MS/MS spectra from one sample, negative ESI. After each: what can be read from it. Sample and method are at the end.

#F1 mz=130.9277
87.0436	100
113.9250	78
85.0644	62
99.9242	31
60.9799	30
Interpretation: Reads as inorganic or metal-containing ion. A better scan would help confirm this. (p = 0.78) The spectrum may be mixed. tR 35.1 min. CE 21.5.

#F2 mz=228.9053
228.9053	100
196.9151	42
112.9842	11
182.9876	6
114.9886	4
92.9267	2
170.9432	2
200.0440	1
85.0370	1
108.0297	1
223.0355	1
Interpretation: Reads as inorganic or metal-containing ion. (p = 0.80). tR 35.2 min. CE 21.5.

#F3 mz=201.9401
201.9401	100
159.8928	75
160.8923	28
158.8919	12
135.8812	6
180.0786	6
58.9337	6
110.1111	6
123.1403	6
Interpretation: Reads as inorganic or metal-containing ion. (p = 0.80). tR 35.2 min. CE 21.5.

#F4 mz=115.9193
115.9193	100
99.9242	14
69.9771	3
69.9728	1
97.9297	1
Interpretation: Reads as inorganic or metal-containing ion. (p = 0.65). tR 35.2 min. CE 21.5.

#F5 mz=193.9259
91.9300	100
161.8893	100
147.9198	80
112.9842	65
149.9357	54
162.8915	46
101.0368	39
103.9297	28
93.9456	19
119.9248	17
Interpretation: Reads as inorganic or metal-containing ion. (p = 0.80) The spectrum may be mixed. tR 35.2 min. CE 21.5.

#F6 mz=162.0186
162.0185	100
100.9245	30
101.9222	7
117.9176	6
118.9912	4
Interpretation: Reads as inorganic or metal-containing ion. (p = 0.80) The spectrum may be mixed. tR 35.2 min. CE 21.5.

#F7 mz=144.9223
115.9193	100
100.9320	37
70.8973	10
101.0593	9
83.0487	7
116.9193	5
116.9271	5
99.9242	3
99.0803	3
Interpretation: Reads as inorganic or metal-containing ion. (p = 0.80). tR 35.2 min. CE 21.5.

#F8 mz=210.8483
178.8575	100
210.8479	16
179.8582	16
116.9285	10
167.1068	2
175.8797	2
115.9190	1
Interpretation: Reads as inorganic or metal-containing ion. (p = 0.80). tR 35.2 min. CE 21.5.

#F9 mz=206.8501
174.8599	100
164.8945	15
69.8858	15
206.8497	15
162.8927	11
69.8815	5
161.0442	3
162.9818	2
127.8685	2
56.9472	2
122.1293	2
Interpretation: Reads as inorganic or metal-containing ion. (p = 0.80). tR 35.2 min. CE 21.5.

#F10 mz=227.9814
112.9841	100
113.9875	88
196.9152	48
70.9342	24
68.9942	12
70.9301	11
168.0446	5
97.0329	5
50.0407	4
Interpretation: Reads as inorganic or metal-containing ion. (p = 0.80). tR 35.2 min. CE 21.5.

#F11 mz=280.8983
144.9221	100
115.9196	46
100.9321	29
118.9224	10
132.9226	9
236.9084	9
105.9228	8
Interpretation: Reads as inorganic or metal-containing ion. (p = 0.80). tR 35.2 min. CE 21.5.

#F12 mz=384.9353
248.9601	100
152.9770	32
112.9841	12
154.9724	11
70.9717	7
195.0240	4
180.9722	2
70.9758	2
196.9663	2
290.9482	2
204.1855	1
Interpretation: Reads as inorganic or metal-containing ion. (p = 0.80). tR 35.2 min. CE 21.5.

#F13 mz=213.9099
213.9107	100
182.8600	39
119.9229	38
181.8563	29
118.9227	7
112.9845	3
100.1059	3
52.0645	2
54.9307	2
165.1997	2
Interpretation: Reads as inorganic or metal-containing ion. (p = 0.80). tR 35.2 min. CE 21.5.

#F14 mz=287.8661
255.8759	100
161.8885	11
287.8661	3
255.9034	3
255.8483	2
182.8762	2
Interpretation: Reads as inorganic or metal-containing ion. A better scan would help confirm this. (p = 0.78). tR 35.3 min. CE 21.5.

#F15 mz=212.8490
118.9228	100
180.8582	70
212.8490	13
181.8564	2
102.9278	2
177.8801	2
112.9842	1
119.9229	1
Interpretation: Reads as inorganic or metal-containing ion. (p = 0.80) The spectrum may be mixed. tR 35.3 min. CE 21.5.

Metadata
Organism or sample type: Solanum lycopersicum
MS platform: Thermo Q Exactive Plus Orbitrap
Study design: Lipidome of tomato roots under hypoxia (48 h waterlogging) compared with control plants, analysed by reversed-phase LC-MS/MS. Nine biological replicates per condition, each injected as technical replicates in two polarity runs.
Method: C30 reversed phase, negative mode
Material: roots
Extract: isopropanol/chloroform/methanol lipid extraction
Treatment: control (no waterlogging)
Strain: Moneymaker
Title: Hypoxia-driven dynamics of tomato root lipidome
